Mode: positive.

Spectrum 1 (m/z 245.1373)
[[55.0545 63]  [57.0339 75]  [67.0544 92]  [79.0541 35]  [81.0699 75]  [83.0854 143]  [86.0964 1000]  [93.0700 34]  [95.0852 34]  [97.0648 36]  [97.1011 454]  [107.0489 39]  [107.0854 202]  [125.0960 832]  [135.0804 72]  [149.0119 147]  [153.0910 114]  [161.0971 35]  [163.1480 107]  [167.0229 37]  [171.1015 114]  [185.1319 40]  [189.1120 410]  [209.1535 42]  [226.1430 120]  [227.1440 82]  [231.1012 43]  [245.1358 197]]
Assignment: Mass differences fit C6H10O5 to 83.0854. Small ions: 171.1015 C9H15O3+, 153.0910 C9H13O2+, 125.0960 C8H13O+, 107.0854 C8H11+, 97.1011 C7H13+, 86.0964 C5H12N+, 83.0854 C6H11+, 81.0699 C6H9+, 67.0544 C5H7+, 57.0339 C3H5O+, 55.0545 C4H7+. Commonly read as 86.0964 (leucine or isoleucine immonium), though other structures fit. It comes off at 3.6 min.

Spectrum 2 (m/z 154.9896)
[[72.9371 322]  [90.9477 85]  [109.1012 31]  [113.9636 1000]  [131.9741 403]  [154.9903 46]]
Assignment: Likely inorganic or metal-containing ion. Estimated probability 0.80. It comes off at 3.6 min.

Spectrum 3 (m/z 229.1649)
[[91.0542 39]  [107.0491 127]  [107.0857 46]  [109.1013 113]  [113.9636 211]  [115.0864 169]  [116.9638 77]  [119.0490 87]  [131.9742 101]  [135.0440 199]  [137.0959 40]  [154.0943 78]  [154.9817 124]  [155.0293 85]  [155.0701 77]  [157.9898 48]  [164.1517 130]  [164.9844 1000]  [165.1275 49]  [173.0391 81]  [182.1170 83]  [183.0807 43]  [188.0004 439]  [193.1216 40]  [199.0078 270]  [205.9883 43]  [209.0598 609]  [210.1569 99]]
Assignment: Best ion formula, uncertain: C10H21N4O2+. This spectrum alone may not be enough to confirm it. Much of the strong signal is not assigned to this ion. It comes off at 3.7 min.

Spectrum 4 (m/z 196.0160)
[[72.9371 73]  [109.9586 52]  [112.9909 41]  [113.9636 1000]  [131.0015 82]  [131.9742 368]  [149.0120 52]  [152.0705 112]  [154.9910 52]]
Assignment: Probably not a sample metabolite as such: iron adduct ion, FeC6H10N3O+. Estimated probability 0.86. It comes off at 3.7 min.

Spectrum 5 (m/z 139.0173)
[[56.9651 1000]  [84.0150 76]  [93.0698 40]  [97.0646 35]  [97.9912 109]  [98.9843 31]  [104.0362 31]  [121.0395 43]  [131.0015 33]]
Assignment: Probably not a sample metabolite as such: calcium adduct ion, CaC4H7N2O+. Estimated probability 0.92. It comes off at 3.7 min.

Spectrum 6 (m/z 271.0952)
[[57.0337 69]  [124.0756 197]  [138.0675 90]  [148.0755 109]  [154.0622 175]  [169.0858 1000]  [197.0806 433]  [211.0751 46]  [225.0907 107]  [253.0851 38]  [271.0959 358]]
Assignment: Ion formula C16H15O4+; adduct and structure open. It comes off at 3.7 min.

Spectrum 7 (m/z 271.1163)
[[57.0338 59][C3H5O+]  [100.0754 44]  [107.0492 31]  [124.0757 207]  [138.0675 87]  [148.0755 121]  [149.0121 114]  [154.0624 174][C8H10O3+•]  [161.0362 49]  [169.0857 1000][C9H13O3+ (loss of C4H6O3)]  [170.0411 36]  [197.0806 410][C10H13O4+ (loss of C3H6O2)]  [211.0746 46]  [225.0906 62]]
Assignment: [M+H]+ of C13H18O6; best candidate, uncertain: [2-(3,4,5-trimethoxyphenyl)-1,3-dioxolan-4-yl]methanol, COc1cc(C2OCC(CO)O2)cc(OC)c1OC. Estimated probability 0.53. It comes off at 3.7 min.
Candidates for C13H18O6 [M+H]+, with the chance of each: [2-(3,4,5-trimethoxyphenyl)-1,3-dioxolan-4-yl]methanol, COc1cc(C2OCC(CO)O2)cc(OC)c1OC 53%; none of these 47%

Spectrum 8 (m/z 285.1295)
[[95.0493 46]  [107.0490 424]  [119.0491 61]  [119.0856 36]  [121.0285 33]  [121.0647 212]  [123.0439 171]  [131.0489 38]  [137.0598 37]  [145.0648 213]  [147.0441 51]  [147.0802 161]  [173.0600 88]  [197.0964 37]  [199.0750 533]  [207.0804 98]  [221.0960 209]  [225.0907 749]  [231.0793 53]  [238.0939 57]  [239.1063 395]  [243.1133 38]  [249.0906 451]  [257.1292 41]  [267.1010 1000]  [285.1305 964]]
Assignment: Probably not a sample metabolite as such: calcium adduct ion, CaC12H25N2OS+. Estimated probability 0.55. It comes off at 3.7 min.

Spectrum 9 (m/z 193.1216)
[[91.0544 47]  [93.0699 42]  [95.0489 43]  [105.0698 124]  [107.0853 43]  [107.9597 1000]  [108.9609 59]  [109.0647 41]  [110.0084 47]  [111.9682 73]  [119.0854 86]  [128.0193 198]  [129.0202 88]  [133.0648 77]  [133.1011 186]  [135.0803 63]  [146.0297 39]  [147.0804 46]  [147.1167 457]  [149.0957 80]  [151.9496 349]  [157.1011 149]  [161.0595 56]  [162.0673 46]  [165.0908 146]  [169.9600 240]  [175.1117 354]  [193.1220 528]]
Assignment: Ion formula C12H17O2+; adduct and structure open. It comes off at 3.7 min.

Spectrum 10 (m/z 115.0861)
[[56.0497 29][C3H6N+ (loss of C2H5NO)]  [58.0654 208][C3H8N+ (loss of C2H3NO)]  [87.0916 132][C4H11N2+ (loss of CO)]  [115.0865 1000][precursor]]
Assignment: [M+H]+ of C5H10N2O; best candidate, uncertain: 1,3-Dimethyl-2-imidazolidinone, CN1CCN(C)C1=O. Estimated probability 0.68. It comes off at 3.7 min.
Candidates for C5H10N2O [M+H]+, with the chance of each: 1,3-Dimethyl-2-imidazolidinone, CN1CCN(C)C1=O 68%; 1-methylpiperazin-2-one, CN1CCNCC1=O 7%; none of these 25%

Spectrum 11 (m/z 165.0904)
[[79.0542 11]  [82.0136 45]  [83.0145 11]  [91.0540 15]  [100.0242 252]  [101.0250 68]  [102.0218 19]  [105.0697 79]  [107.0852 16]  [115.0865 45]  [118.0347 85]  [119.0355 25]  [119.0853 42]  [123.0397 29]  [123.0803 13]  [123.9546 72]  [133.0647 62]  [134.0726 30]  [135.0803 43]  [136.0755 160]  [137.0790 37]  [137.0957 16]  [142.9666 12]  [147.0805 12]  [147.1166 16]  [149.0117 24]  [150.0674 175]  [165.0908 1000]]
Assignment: Ion formula C10H13O2+; adduct and structure open. This scan alone may not settle the call. It comes off at 3.7 min.

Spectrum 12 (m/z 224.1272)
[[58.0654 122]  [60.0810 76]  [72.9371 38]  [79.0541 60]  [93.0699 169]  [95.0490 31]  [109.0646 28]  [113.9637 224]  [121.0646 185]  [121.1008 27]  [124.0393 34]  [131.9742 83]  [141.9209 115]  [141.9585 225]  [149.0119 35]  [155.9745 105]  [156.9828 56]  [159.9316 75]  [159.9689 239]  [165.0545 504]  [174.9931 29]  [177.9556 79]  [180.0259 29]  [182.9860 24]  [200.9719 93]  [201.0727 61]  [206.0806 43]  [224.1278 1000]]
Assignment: Best ion formula, uncertain: C12H18NO3+. This spectrum alone may not be enough to confirm it. It comes off at 3.7 min.

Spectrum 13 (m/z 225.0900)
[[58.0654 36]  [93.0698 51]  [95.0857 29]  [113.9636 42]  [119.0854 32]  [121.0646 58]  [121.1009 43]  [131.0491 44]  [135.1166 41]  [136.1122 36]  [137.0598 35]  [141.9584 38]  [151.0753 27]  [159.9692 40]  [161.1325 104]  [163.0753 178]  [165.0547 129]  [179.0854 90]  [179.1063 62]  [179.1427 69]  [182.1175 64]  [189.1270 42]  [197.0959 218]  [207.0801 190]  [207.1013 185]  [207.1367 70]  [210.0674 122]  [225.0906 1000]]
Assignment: Ion formula C15H13O2+; adduct and structure open. It comes off at 3.8 min.

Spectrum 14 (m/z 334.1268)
[[107.0492 86][C7H7O+]  [133.0647 348][C9H9O+]  [145.0644 37]  [187.0759 128][C12H11O2+ (loss of C5H9NO4)]  [205.0858 66][C12H13O3+ (loss of C5H7NO3)]  [225.0907 576][C15H13O2+ (loss of C2H7NO4)]  [230.1539 102]  [248.1634 31]  [253.0855 827][C16H13O3+ (loss of CH7NO3)]  [263.1066 148]  [271.0667 36]  [271.0959 1000][C16H15O4+ (loss of CH5NO2)]  [281.1168 719]  [287.1636 111]  [288.1674 61]  [297.1111 74]  [298.1144 33]  [299.0928 76]]
Assignment: Best ion formula, uncertain: C17H20NO6+. Estimated probability 0.51. It comes off at 3.8 min.

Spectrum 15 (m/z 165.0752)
[[55.0546 81][C4H7+ (loss of C2H6O5)]  [57.0338 82][C3H5O+ (loss of C3H8O4)]  [61.0287 83][C2H5O2+ (loss of C4H8O3)]  [69.0336 1000][C4H5O+ (loss of C2H8O4)]  [71.0492 66][C4H7O+ (loss of C2H6O4)]  [82.0137 132]  [83.0142 48]  [83.0491 357][C5H7O+ (loss of CH6O4)]  [85.0284 343][C4H5O2+ (loss of C2H8O3)]  [87.0440 86][C4H7O2+ (loss of C2H6O3)]  [99.0441 60][C5H7O2+ (loss of CH6O3)]  [100.0242 769]  [101.0250 224]  [102.0218 51]  [103.0389 169][C4H7O3+ (loss of C2H6O2)]  [105.0698 54]  [111.0440 293][C6H7O2+ (loss of 3 H2O)]  [115.0866 123]  [118.0348 270]  [119.0359 66]  [119.0853 71]  [123.0397 106]  [123.9547 244]  [129.0545 287][C6H9O3+ (loss of 2 H2O)]  [137.0961 66]  [147.0651 127][C6H11O4+ (loss of H2O)]  [147.1167 79]  [149.0121 58]]
Assignment: Ion C6H13O5+, likely [M+H]+ of C6H12O5; structure open. Estimated probability 0.85. It comes off at 3.8 min.
Candidates for C6H12O5 [M+H]+, with the chance of each: 2-deoxyglucose, O=CCC(O)C(O)C(O)CO 18%; 2-[(1R)-1,2-dihydroxyethyl]oxolane-3,4-diol, OCC(O)C1OCC(O)C1O 10%; Arabino-2-deoxyhexose, OCC1OC(O)CC(O)C1O 5%; none of these 67%

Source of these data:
Species: Ovis aries
Instrument: Q Exactive
Method: LC-MS/MS, Q Exactive, DDA
Material: feces
Extract: 50% methanol
Data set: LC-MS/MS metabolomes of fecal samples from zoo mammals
Keywords: Feces
